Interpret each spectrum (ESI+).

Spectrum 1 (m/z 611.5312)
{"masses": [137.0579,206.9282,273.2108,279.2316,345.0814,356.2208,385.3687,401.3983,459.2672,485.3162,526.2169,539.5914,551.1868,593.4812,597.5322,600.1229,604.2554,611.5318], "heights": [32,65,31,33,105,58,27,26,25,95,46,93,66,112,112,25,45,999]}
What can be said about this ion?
Likely siloxane background ion. This scan alone may not settle the call. Retention 28.5 min.

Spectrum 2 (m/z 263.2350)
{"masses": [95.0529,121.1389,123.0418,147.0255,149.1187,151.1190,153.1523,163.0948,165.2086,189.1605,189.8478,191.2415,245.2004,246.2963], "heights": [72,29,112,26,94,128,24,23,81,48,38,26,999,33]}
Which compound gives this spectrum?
Composition C18H31O+; not identified further. This scan alone may not settle the call. Some main peaks are unassigned, so the spectrum may be mixed. Retention 28.7 min.

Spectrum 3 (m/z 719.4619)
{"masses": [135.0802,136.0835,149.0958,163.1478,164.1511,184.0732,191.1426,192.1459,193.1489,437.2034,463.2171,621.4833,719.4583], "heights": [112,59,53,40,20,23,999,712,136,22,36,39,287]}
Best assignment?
Small ions: 149.0958 C10H13O+, 135.0802 C9H11O+. Retention 28.9 min.

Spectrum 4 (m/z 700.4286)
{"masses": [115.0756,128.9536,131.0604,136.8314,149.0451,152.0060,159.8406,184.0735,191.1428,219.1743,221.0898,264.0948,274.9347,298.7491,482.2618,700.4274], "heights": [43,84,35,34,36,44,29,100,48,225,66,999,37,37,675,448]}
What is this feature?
Tentative composition C42H58N3O6+. Another ion of the same compound would help confirm this. Retention 29.0 min.

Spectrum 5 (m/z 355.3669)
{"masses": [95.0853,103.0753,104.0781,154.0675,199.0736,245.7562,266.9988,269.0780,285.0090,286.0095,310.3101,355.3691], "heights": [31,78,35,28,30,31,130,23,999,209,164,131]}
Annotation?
Likely siloxane background ion. Retention 29.0 min.

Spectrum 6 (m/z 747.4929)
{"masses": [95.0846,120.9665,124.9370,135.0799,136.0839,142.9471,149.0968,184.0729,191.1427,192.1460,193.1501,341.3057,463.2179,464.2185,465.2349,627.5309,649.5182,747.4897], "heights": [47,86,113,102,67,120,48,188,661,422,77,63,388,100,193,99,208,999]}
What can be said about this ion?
Tentatively the lipid PA 38:4 (C41H73O8P, [M+Na]+). Retention 29.1 min.

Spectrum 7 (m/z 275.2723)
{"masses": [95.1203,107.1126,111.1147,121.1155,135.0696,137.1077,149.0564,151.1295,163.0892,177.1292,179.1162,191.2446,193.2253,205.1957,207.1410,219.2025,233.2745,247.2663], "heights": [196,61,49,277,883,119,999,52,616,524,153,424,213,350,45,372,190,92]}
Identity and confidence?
Composition C20H35+; not identified further. This scan alone may not settle the call. Some main peaks are unassigned, so the spectrum may be mixed. Retention 29.3 min.

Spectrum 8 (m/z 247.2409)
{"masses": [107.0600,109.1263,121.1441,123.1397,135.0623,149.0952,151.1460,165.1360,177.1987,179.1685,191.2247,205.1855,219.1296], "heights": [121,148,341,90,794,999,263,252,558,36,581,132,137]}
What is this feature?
Composition C18H31+; not identified further. This scan alone may not settle the call. Some main peaks are unassigned, so the spectrum may be mixed. Retention 29.3 min.

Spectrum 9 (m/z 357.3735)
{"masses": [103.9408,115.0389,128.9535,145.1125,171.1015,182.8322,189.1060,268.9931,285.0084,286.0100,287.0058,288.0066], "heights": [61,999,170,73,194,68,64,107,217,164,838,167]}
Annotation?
Small ions: 115.0389 C5H7O3+. Retention 29.5 min.

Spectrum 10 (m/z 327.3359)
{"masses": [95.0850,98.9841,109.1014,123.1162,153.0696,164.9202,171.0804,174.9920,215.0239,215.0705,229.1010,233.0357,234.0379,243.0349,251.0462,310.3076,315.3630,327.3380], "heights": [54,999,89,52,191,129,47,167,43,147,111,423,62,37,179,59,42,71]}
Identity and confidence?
Small ions: 123.1162 C9H15+, 109.1014 C8H13+, 95.0850 C7H11+. Retention 29.5 min.

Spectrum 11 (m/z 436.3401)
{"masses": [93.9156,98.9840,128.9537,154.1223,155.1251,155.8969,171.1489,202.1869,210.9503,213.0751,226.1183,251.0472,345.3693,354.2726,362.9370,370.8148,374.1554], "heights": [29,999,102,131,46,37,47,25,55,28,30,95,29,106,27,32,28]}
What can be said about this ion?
Tentative composition C26H46NO4+. This scan alone may not settle the call. Some main peaks are unassigned, so the spectrum may be mixed. Retention 29.6 min.

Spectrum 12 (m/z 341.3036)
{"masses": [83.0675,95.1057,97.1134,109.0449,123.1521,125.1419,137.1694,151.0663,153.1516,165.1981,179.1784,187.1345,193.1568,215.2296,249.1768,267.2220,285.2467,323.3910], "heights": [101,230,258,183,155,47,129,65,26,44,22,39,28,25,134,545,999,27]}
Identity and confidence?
Composition C21H41O3+; not identified further. This scan alone may not settle the call. Some main peaks are unassigned, so the spectrum may be mixed. Retention 29.8 min.

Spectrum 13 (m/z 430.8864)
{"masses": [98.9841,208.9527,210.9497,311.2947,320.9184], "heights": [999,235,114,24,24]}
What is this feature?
Likely inorganic or metal-containing ion. Retention 29.9 min.

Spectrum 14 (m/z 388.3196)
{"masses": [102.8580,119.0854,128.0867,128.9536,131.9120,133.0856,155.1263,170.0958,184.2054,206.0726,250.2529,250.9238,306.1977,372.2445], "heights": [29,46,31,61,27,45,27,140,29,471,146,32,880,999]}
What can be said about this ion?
Tentative composition C25H42NO2+. This scan alone may not settle the call. Some main peaks are unassigned, so the spectrum may be mixed. Retention 30.0 min.

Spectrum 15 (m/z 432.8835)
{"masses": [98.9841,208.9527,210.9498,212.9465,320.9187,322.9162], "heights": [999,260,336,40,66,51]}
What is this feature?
Likely inorganic or metal-containing ion. Retention 30.2 min.

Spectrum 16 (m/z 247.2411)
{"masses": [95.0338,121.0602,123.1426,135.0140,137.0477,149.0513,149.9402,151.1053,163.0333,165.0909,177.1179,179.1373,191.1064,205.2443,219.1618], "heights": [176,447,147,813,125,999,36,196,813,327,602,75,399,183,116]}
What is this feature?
Composition C18H31+; not identified further. This scan alone may not settle the call. Some main peaks are unassigned, so the spectrum may be mixed. Retention 30.4 min.

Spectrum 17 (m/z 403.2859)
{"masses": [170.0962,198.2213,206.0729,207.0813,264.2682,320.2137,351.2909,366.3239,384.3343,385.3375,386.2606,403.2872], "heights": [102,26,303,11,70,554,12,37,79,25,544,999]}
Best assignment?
Formula candidates: C25H40ClN2+ 0.45. Precursor loses NH3 to 386.2606. Small ions: 170.0962 C12H12N+. Retention 30.4 min.

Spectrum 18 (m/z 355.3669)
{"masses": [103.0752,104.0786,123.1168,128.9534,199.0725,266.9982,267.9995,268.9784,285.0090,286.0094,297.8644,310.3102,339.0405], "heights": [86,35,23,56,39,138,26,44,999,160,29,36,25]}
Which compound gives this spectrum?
Likely siloxane background ion. Retention 30.4 min.

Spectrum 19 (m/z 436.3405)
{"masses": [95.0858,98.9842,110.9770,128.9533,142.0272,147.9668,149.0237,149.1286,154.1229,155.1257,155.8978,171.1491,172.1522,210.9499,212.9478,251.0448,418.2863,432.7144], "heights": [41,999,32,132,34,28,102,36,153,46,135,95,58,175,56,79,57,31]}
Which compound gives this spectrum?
Tentative composition C26H46NO4+. This scan alone may not settle the call. Some main peaks are unassigned, so the spectrum may be mixed. Retention 30.5 min.

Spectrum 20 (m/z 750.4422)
{"masses": [184.0001,185.0492,241.1310,314.0358,370.1801,532.2458,533.4364,588.2901,651.6104,652.6078,750.4532], "heights": [20,36,20,363,111,977,24,89,49,20,999], "ann": ["","","","","C25H24NO2+","","","","","","C44H61N3NaO6+ (precursor)"]}
Which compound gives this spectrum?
Ion C44H61N3NaO6+, likely [M+Na]+ of C44H61N3O6; structure open. This scan alone may not settle the call. Retention 30.8 min.
Possible structures for C44H61N3O6 [M+Na]+ (probability): CC(C)(C)c1cc(Cn2c(=O)n(Cc3cc(C(C)(C)C)c(O)c(C(C)(C)C)c3)c(=O)n(Cc3cc(C(C)(C)C)c(O)c(C(C)(C)C)c3)c2=O)ccc1O: 0.17; something else: 0.83

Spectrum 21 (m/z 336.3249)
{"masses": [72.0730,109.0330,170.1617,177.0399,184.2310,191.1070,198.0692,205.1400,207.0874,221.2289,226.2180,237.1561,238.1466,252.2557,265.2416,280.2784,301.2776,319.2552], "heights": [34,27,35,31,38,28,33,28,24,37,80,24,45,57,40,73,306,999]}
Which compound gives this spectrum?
Composition C22H42NO+; not identified further. This scan alone may not settle the call. Some main peaks are unassigned, so the spectrum may be mixed. Retention 30.9 min.

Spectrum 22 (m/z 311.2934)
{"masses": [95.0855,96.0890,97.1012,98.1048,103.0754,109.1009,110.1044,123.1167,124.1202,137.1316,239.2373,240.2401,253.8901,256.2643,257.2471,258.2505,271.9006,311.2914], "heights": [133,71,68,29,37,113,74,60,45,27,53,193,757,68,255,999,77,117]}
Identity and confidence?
Tentative composition C20H39O2+. This scan alone may not settle the call. Some main peaks are unassigned, so the spectrum may be mixed. Retention 31.1 min.

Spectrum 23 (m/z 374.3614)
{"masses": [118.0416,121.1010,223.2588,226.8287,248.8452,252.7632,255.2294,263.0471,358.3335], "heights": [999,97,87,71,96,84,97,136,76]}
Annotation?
Formula candidates: C22H48NO3+ 0.29. Small ions: 121.1010 C9H13+. Retention 31.1 min.

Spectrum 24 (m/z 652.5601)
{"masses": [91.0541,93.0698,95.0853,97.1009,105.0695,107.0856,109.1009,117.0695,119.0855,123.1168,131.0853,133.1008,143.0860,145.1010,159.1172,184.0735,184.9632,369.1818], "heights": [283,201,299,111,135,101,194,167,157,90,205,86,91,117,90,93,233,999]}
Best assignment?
Small ions: 159.1172 C12H15+, 145.1010 C11H13+, 143.0860 C11H11+, 133.1008 C10H13+, 131.0853 C10H11+, 123.1168 C9H15+, 119.0855 C9H11+, 117.0695 C9H9+, 109.1009 C8H13+, 107.0856 C8H11+, 105.0695 C8H9+, 97.1009 C7H13+, 95.0853 C7H11+, 93.0698 C7H9+, 91.0541 C7H7+. Often a marker: 91.0541 (benzyl or tropylium); isomers are possible. Retention 31.1 min.

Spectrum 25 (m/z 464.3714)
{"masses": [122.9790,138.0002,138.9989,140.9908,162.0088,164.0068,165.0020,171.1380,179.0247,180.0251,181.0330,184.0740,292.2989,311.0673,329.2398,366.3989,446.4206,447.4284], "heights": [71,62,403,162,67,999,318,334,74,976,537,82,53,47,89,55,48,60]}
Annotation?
Tentative composition C28H50NO4+. This scan alone may not settle the call. Some main peaks are unassigned, so the spectrum may be mixed. Retention 31.3 min.

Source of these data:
Sample origin: Mus musculus
MS platform: LTQ Orbitrap Velos
Treatment: mock (PBS)
Extract: MPLEx chloroform/methanol, lipid phase
Material: brain cortex
Method: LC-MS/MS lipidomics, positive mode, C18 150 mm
Time: 6 days
Strain: C57BL/6J
Dataset: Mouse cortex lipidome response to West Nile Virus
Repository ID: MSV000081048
